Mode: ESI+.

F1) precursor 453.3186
strong (>30%): 453.319 [precursor] 115.037 [C3H8NaO3+]
weak (<5%): 361.272 [C21H38NaO3+ (loss of C3H8O3)] 330.756 226.994
Annotation: C24H46NaO6+; most likely C24H46O6 as [M+Na]+. No structure assigned. Estimated probability 0.71. Eluted at 393 s.

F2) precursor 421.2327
strong (>30%): 421.233 [precursor] 146.982 [C2H5NaO4P+]
medium (5-30%): 321.145 [C12H27NaO6P+] 221.055 [C6H15NaO5P+] 371.258 325.252 147.117 [C11H15+] 203.045 [C6H13NaO4P+] 372.262
weak (<5%): 403.286 90.977 109.101 [C8H13+] 326.256 404.288 121.101 [C9H13+] 354.251 322.147 80.948 145.102 133.102 135.116 119.085 141.089 159.117 269.879 91.055
Annotation: [M+Na]+ of C18H39O7P; probably Tri(butoxyethyl)phosphate, CCCCOCCOP(=O)(OCCOCCCC)OCCOCCCC or a near isomer. Likely class: Organic phosphoric acids and derivatives. Estimated probability 0.71. Eluted at 394 s.
Candidates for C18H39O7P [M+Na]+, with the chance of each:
- Tri(butoxyethyl)phosphate, CCCCOCCOP(=O)(OCCOCCCC)OCCOCCCC: 0.47
- tris[2-(2-methylpropoxy)ethyl] phosphate, CC(C)COCCOP(=O)(OCCOCC(C)C)OCCOCC(C)C: 0.21
- tris[2-[(2-methylpropan-2-yl)oxy]ethyl] phosphate, CC(C)(C)OCCOP(=O)(OCCOC(C)(C)C)OCCOC(C)(C)C: 0.04
- none of these: 0.28

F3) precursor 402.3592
strong (>30%): 283.263 [C18H35O2+]
medium (5-30%): 402.358 [precursor] 284.266 151.076 [C9H11O2+]
weak (<5%): 95.086 57.070 81.070 145.102 83.086 383.328
Annotation: Tentatively 2-hexadecanoyloxyethyl-bis(2-hydroxyethyl)-methylazanium, CCCCCCCCCCCCCCCC(=O)OCC[N+](C)(CCO)CCO or a related isomer (C23H48NO4, [M]+). Estimated probability 0.68. Eluted at 395 s.
Candidates, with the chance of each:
- 2-hexadecanoyloxyethyl-bis(2-hydroxyethyl)-methylazanium, CCCCCCCCCCCCCCCC(=O)OCC[N+](C)(CCO)CCO as [M]+: 0.68
- 2-[2-[2-(methylamino)ethoxy]ethoxy]ethyl hexadecanoate, CCCCCCCCCCCCCCCC(=O)OCCOCCOCCNC as [M+H]+: 0.05
- none of these: 0.27

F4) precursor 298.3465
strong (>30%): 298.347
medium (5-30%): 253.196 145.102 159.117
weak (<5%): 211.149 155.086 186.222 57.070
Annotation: Best ion formula, uncertain: C20H44N+. A better scan would help confirm this. Eluted at 397 s.

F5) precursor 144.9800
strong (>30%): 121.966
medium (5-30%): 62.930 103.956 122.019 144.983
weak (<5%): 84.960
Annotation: Reads as inorganic or metal-containing ion. Estimated probability 0.80. Eluted at 398 s.

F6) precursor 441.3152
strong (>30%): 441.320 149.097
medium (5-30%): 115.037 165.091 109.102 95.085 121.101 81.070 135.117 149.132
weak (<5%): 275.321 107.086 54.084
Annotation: By mass alone: 149.097 C10H13O+, 135.117 C10H15+, 121.101 C9H13+, 109.102 C8H13+, 107.086 C8H11+, 95.085 C7H11+, 81.070 C6H9+. Formula: undetermined. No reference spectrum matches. Eluted at 399 s.

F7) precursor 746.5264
strong (>30%): 227.201 [C14H27O2+]
medium (5-30%): 89.060 [C4H9O2+] 133.086 [C6H13O3+]
weak (<5%): 228.204 573.633 409.878
Annotation: [M+NH4]+ of C36H72O14; probably CCCCCCCCCCCC(=O)OCCOCCOCCOCCOCCOCCOCCOCCOCCOCCOCCOCCO or a near isomer. Likely class: Fatty Acyls. Estimated probability 0.70. Eluted at 400 s.
Candidates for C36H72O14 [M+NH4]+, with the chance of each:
- CCCCCCCCCCCC(=O)OCCOCCOCCOCCOCCOCCOCCOCCOCCOCCOCCOCCO: 0.70
- none of these: 0.30

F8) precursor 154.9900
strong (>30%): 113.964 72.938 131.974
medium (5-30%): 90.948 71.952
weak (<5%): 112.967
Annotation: Reads as inorganic or metal-containing ion. Estimated probability 0.80. Eluted at 400 s.

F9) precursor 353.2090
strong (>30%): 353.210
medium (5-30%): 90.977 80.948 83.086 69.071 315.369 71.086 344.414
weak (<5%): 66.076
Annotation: By mass alone: 83.086 C6H11+, 71.086 C5H11+, 69.071 C5H9+. Formula: undetermined. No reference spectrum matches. Eluted at 401 s.

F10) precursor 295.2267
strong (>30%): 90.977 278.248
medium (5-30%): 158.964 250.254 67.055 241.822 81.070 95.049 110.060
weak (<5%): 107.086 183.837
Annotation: Ion formula C18H31O3+; adduct and structure open. A better scan would help confirm this. Much of the strong signal is not assigned to this ion. Eluted at 402 s.

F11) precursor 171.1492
strong (>30%): 171.150 [precursor] 89.071 [C3H9N2O+ (loss of C6H10)] 72.045 [C3H6NO+ (loss of C6H13N)] 148.977
medium (5-30%): 88.953 83.086 [C6H11+ (loss of C3H8N2O)] 72.938 100.112 [C6H14N+ (loss of C3H5NO)] 89.940 143.086 130.966
weak (<5%): 116.972 125.961 147.970 69.034 55.055
Annotation: [M+H]+ of C9H18N2O; best candidate, uncertain: 3-Cyclohexyl-1,1-dimethylurea, CN(C)C(=O)NC1CCCCC1. Estimated probability 0.57. Eluted at 402 s.
Candidates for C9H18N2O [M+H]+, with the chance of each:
- 3-Cyclohexyl-1,1-dimethylurea, CN(C)C(=O)NC1CCCCC1: 0.57
- none of these: 0.43

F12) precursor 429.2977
strong (>30%): 429.297 [precursor] 149.096 [C10H13O+]
weak (<5%): 151.076 317.217 411.330 323.882 287.757 121.101 225.773 83.085 93.069 250.900 185.097 215.020
Annotation: Best ion formula, uncertain: C25H42NaO4+. Estimated probability 0.67. Eluted at 403 s.

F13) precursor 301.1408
strong (>30%): 301.142 [precursor] 75.044 [C3H7O2+] 57.034 [C3H5O+]
medium (5-30%): 255.210 69.070 [C5H9+] 97.101 [C7H13+] 83.086 [C6H11+] 109.101 [C8H13+] 57.071 [C4H9+] 133.101 [C10H13+] 55.055 [C4H7+] 123.117 [C9H15+] 121.101 [C9H13+] 173.133 [C13H17+] 131.085 [C10H11+] 71.086 [C5H11+] 143.086 [C11H11+] 135.116 [C10H15+] 81.070 [C6H9+] 287.187 203.932 119.967 199.149 [C15H19+] 107.086 [C8H11+]
weak (<5%): 69.009
Annotation: Best ion formula, uncertain: C16H22NaO4+. A better scan would help confirm this. Estimated probability 0.73. Eluted at 405 s.

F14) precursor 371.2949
strong (>30%): 371.295 [precursor]
medium (5-30%): 95.086 [C7H11+] 91.058 135.117 [C10H15+] 109.101 [C8H13+] 161.133 [C12H17+] 121.101 [C9H13+] 81.070 [C6H9+] 147.117 [C11H15+] 149.133 [C11H17+] 107.086 [C8H11+] 215.180 [C16H23+] 133.101 [C10H13+] 235.170 [C15H23O2+] 285.010 175.149 [C13H19+] 119.086 [C9H11+] 261.185 [C17H25O2+] 93.070 [C7H9+] 163.148 [C12H19+] 73.047 159.117 [C12H15+] 189.164 [C14H21+] 201.164 [C15H21+] 211.148 [C16H19+] 339.269 [C24H35O+ (loss of CH4O)] 105.070 [C8H9+] 321.258 [C24H33+ (loss of CH6O2)]
Annotation: [M+H-2H2O]+ of C25H42O4; probably Methyl Deoxycholate, COC(=O)CCC(C)C1CCC2C3CCC4CC(O)CCC4(C)C3CC(O)C12C or a near isomer. Likely class: Steroids and steroid derivatives. Estimated probability 0.84. Eluted at 405 s.
Candidates, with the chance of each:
- Methyl Deoxycholate, COC(=O)CCC(C)C1CCC2C3CCC4CC(O)CCC4(C)C3CC(O)C12C as [M+H-2H2O]+: 0.24
- COC(=O)CCC(C)C1CCC2C3C(O)CC4CC(O)CCC4(C)C3CCC12C as [M+H-2H2O]+: 0.06
- COC(=O)CCC(C)C1CCC2C3CCC4C=CCCC4(C)C3CC(O)C12C as [M+H-H2O]+: 0.05
- COC(=O)CCC(C)C1CCC2C3CCC4CC(O)CCC4(C)C3C(O)CC12C as [M+H-2H2O]+: 0.05
- CC(CCC(=O)O)C1(C)CCC2C3C(O)CC4CC(O)CCC4(C)C3CCC21C as [M+H-2H2O]+: 0.03
- none of these: 0.57

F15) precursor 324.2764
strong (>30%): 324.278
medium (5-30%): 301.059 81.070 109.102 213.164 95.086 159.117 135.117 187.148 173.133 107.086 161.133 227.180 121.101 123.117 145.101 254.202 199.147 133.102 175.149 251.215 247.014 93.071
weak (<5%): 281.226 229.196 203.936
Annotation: Best ion formula, uncertain: C24H35+. What was isolated is the M+1 isotope of that ion. Estimated probability 0.78. Eluted at 406 s.

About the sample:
Source: Rattus norvegicus
Mass spectrometer: Q Exactive
Preparation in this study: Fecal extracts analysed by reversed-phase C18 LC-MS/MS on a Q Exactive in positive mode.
Material: feces
Treatment: control diet
Setting: normal light-dark cycle
Dataset: ONR Primary - Rat - fecal
Tags: ONR, Stool, metabolomics, sleep, GNPS
MassIVE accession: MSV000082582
